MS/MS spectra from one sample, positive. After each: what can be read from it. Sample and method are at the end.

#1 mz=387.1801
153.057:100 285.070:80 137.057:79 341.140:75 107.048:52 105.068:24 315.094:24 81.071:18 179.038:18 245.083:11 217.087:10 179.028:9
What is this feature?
Composition C22H27O6+; not identified further. A better scan would help confirm this. Retention 297 s.

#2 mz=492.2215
383.149:100[C22H23O6+] 457.225:66 205.124:44[C13H17O2+] 323.092:43 327.084:27 439.217:25 355.107:22[C16H19O9+] 345.100:20[C18H17O7+] 233.080:18[C13H13O4+] 179.070:12[C10H11O3+] 151.080:9 203.104:8 295.089:7 137.062:6[C8H9O2+] 173.106:5 401.145:4 383.173:4 162.065:4
What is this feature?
Composition C25H34NO9+; not identified further. A better scan would help confirm this. Retention 286 s.

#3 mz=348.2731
133.064:100[C9H9O+] 277.213:94 195.140:81 155.106:72[C9H15O2+] 295.229:66[C18H31O3+] 107.086:42[C8H11+] 105.068:41 67.056:41[C5H7+] 109.100:40[C8H13+] 163.074:39[C10H11O2+] 91.057:37 107.048:35[C7H7O+] 81.071:28[C6H9+] 181.087:26[C10H13O3+] 79.056:26[C6H7+] 93.070:25[C7H9+] 151.108:24 145.072:23
Which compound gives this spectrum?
Ion formula probably C18H38NO5+. Likely class: Fatty Acyls. Retention 311 s.

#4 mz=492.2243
193.085:100[C11H13O3+] 161.058:35 259.080:26[C11H15O7+] 291.102:22 386.230:18 259.106:15 163.080:15 227.177:14 133.065:13[C9H9O+] 206.090:10 179.076:9 179.088:9 131.043:8 329.208:4 323.139:4
Which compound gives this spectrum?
Likely formula C25H30O9 ([M+NH4]+, ion C25H34NO9+). A better scan would help confirm this. Retention 303 s.
Chance of each structure for C25H30O9 [M+NH4]+: COCC=Cc1ccc(OC(COC(C)=O)C(OC(C)=O)c2ccc(O)c(OC)c2)c(OC)c1 (in silico) (8%); COc1cc(C(OC)C(COC(C)=O)Oc2ccc(C=CCOC(C)=O)cc2OC)ccc1O (in silico) (7%); none of these (85%)

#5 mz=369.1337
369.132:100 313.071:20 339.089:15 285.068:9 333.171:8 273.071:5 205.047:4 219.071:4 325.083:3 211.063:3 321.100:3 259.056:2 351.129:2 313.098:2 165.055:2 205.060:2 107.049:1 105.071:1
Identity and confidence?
Composition C21H21O6+; not identified further. A better scan would help confirm this. Retention 311 s.

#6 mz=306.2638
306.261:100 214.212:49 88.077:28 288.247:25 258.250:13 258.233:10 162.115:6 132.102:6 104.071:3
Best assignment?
Low-mass fragments fit 104.071 C4H10NO2+, 88.077 C4H10NO+. Retention 300 s.

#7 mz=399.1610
399.166:100[C17H28NaO9+ precursor] 295.106:13[C11H19O9+] 195.066:8[C10H11O4+] 213.075:3
Annotation?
Likely formula C17H28O9 ([M+Na]+, ion C17H28NaO9+). Likely class: Carboxylic acids and derivatives. A better scan would help confirm this. Retention 251 s.
Chance of each structure for C17H28O9 [M+Na]+: COC(=O)CC(C)OC(=O)CC(C)OC(=O)CC(C)OC(=O)CC(C)O (in silico) (18%); none of these (82%)

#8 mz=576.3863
576.385:100[C29H50N7O5+ precursor] 251.149:11 223.154:10 463.312:9[C28H39N4O2+] 110.072:9[C5H8N3+] 435.300:9 364.233:8 463.294:7[C24H39N4O5+] 548.386:4 213.167:4 350.212:4[C12H28N7O5+] 346.228:3[C18H28N5O2+] 86.097:3[C5H12N+] 246.240:2[C10H28N7+] 178.129:2[C5H16N5O2+] 378.221:2 531.356:2 326.238:2
Best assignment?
Ion formula probably C29H50N7O5+. Retention 291 s.
Chance of each structure for C29H49N7O5 [M+H]+: CCC(C)C1NC(=O)C(C(C)C)NC(=O)C(Cc2cnc[nH]2)NC(=O)C(CC(C)C)NC(=O)C(CC(C)C)NC1=O (in silico) (5%); CCC(C)C1NC(=O)C(C(C)C)NC(=O)C(Cc2cnc[nH]2)NC(=O)C(C(C)CC)NC(=O)C(C(C)CC)NC1=O (in silico) (3%); CCC(C)C1NC(=O)C(Cc2cnc[nH]2)NC(=O)C(C(C)CC)NC(=O)C(C(C)C)NC(=O)C(CC(C)C)NC1=O (in silico) (3%); none of these (89%)

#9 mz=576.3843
576.382:100[C29H50N7O5+ precursor] 491.307:13 463.295:12[C24H39N4O5+] 110.070:9 364.233:8 86.098:8[C5H12N+] 251.152:7[C12H19N4O2+] 350.229:6[C16H28N7O2+] 477.324:6 332.213:6 548.374:6 213.156:5 312.239:4 548.392:3[C28H50N7O4+] 237.151:3[C14H21O3+] 227.185:3 559.282:2 213.165:2[C16H21+]
Which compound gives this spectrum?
Likely formula C29H49N7O5 ([M+H]+, ion C29H50N7O5+). Likely class: Carboxylic acids and derivatives. A better scan would help confirm this. Retention 300 s.

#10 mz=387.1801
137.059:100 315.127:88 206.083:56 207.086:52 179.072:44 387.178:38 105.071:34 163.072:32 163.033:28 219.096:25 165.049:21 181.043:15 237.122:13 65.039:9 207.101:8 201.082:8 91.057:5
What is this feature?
Ion formula probably C22H27O6+. Retention 304 s.

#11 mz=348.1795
107.048:100[C7H7O+] 163.074:55 133.064:19[C9H9O+] 145.066:19[C10H9O+] 181.092:16 121.068:9 163.084:8 55.057:5 57.038:3 77.040:3
Which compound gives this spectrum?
Likely formula C19H22O5 ([M+NH4]+, ion C19H26NO5+). Retention 274 s.
Chance of each structure for C19H22O5 [M+NH4]+: OCC(O)COc1ccc(Cc2ccc(OCC3CO3)cc2)cc1 (15%); none of these (85%)

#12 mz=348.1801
107.049:100[C7H7O+] 181.087:42[C10H13O3+] 163.074:39[C10H11O2+] 133.068:27 348.180:15[C19H26NO5+ precursor] 105.066:15 217.998:8 163.086:7 145.068:7 91.055:5[C7H7+] 84.960:5 81.068:5[C6H9+] 95.087:4 70.039:3
Which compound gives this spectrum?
Tentatively OCC(O)COc1ccc(Cc2ccc(OCC3CO3)cc2)cc1 (C19H22O5, [M+NH4]+). Likely class: Benzene and substituted derivatives. Retention 271 s.
Chance of each structure for C19H22O5 [M+NH4]+: OCC(O)COc1ccc(Cc2ccc(OCC3CO3)cc2)cc1 (60%); none of these (40%)

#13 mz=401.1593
151.039:100[C8H7O3+] 401.158:65[C22H25O7+ precursor] 354.106:36 167.069:29[C9H11O3+] 177.093:16 205.091:16 285.070:13 119.047:12 247.103:12 163.077:11 191.068:11 281.121:10 223.097:9[C12H15O4+] 95.052:7 149.023:7[C8H5O3+] 137.065:4 339.093:4 247.093:3
What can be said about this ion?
Ion formula probably C22H25O7+. This ion alone may not settle the call. Retention 294 s.

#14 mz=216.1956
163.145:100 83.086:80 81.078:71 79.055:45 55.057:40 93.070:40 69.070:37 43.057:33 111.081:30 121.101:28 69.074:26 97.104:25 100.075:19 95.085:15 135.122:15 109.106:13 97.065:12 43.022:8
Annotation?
Likely formula C12H25NO2 ([M+H]+, ion C12H26NO2+). Retention 272 s.

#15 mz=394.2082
69.035:100 155.071:64[C8H11O3+] 101.061:47[C5H9O2+] 87.044:41[C4H7O2+] 173.081:39[C8H13O4+] 205.106:32[C9H17O5+] 291.145:23[C13H23O7+] 377.177:23 259.118:22[C12H19O6+] 187.097:21[C9H15O4+] 119.068:17 241.105:11 119.076:6 59.054:5
What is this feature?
Likely formula C17H28O9 ([M+NH4]+, ion C17H32NO9+). Likely class: Carboxylic acids and derivatives. Retention 255 s.
Chance of each structure for C17H28O9 [M+NH4]+: COC(=O)CC(C)OC(=O)CC(C)OC(=O)CC(C)OC(=O)CC(C)O (in silico) (18%); none of these (82%)

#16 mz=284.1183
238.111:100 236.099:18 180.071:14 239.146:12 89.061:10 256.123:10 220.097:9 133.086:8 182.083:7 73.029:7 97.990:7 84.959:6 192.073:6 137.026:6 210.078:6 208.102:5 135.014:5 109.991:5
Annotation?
Neutral losses: CH2O2 to 238.111. Low-mass fragments fit 89.061 C4H9O2+, 73.029 C3H5O2+. Retention 247 s.

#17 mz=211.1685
109.102:100[C8H13+] 81.070:100[C6H9+] 67.057:95 95.084:83[C7H11+] 79.055:82[C6H7+] 175.148:79[C13H19+] 97.104:54 91.056:44 55.055:42[C4H7+] 83.087:40[C6H11+] 115.051:39 77.038:36[C6H5+] 93.070:32[C7H9+] 105.071:27[C8H9+] 65.039:17[C5H5+] 140.049:12 133.102:12[C10H13+] 55.059:8
Annotation?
Probably FA 13:1;O, C13H24O3, as [M+H-H2O]+. Retention 309 s.

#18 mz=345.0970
137.060:100[C8H9O2+] 289.105:73[C16H17O5+] 153.054:36[C8H9O3+] 317.111:21 316.096:16 122.036:13 328.081:13 287.073:12 286.085:12 285.079:12[C16H13O5+] 116.073:10 111.044:10[C6H7O2+] 317.093:8 95.094:7 81.075:6 155.067:6 92.056:4 275.199:4
Which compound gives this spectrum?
Ion formula probably C18H17O7+. Retention 244 s.

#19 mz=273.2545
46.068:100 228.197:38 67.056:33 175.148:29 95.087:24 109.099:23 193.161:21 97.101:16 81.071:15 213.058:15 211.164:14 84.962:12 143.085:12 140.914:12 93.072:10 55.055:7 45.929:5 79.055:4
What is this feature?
Neutral losses: C2H7N to 228.197. Low-mass fragments fit 97.101 C7H13+, 95.087 C7H11+, 81.071 C6H9+, 67.056 C5H7+, 55.055 C4H7+. Retention 307 s.

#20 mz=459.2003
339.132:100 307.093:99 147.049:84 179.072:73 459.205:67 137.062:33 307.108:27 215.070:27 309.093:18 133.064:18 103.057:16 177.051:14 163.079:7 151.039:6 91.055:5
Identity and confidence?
Ion formula probably C25H31O8+. This ion alone may not settle the call. Retention 297 s.

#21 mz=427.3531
214.181:100[C12H24NO2+] 197.157:40 161.133:20[C12H17+] 95.086:18[C7H11+] 133.106:14 179.135:8 137.135:7 123.075:7[C3H11N2O3+] 179.144:5[C12H19O+] 119.087:4[C9H11+]
What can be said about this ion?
Ion formula probably C24H47N2O4+. Retention 277 s.

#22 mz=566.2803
155.070:100[C8H11O3+] 187.095:84[C9H15O4+] 69.034:74[C4H5O+] 345.156:74[C16H25O8+] 549.258:71[C25H41O13+] 273.135:63[C13H21O6+] 259.118:45[C12H19O6+] 101.059:44[C5H9O2+] 87.045:38[C4H7O2+] 173.080:35[C8H13O4+] 241.110:29 205.105:28 566.286:25[C25H44NO13+ precursor] 241.098:11 495.255:10 121.100:8 241.134:7 105.070:7[C8H9+]
Which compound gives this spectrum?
Composition C25H44NO13+; not identified further. A better scan would help confirm this. Retention 299 s.

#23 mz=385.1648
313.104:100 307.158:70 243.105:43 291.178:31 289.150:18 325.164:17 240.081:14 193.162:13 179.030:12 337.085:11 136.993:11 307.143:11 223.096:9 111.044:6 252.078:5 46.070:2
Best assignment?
Ion formula probably C22H25O6+. This ion alone may not settle the call. Retention 312 s.

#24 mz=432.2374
105.069:100[C8H9+] 93.073:19 387.171:15 46.068:14 369.180:10 147.066:10[C6H11O4+] 121.060:9 239.042:8 81.033:7[C5H5O+] 129.055:6[C6H9O3+] 129.064:6 111.049:6 103.058:5 83.052:5 69.037:4 251.092:4[C13H15O5+] 60.083:2
Best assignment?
Likely formula C24H30O6 ([M+NH4]+, ion C24H34NO6+). A better scan would help confirm this. Retention 311 s.

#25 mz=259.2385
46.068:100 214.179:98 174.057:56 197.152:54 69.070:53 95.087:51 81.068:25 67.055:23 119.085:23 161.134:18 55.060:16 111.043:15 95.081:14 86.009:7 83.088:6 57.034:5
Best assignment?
Low-mass fragments fit 69.070 C5H9+, 67.055 C5H7+, 57.034 C3H5O+. Retention 276 s.

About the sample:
Source given for the study: unidentified soil organisms
Acquired on: TripleTOF 5600
Sample: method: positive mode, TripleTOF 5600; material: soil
Title: Nitrogen deposition soil samples
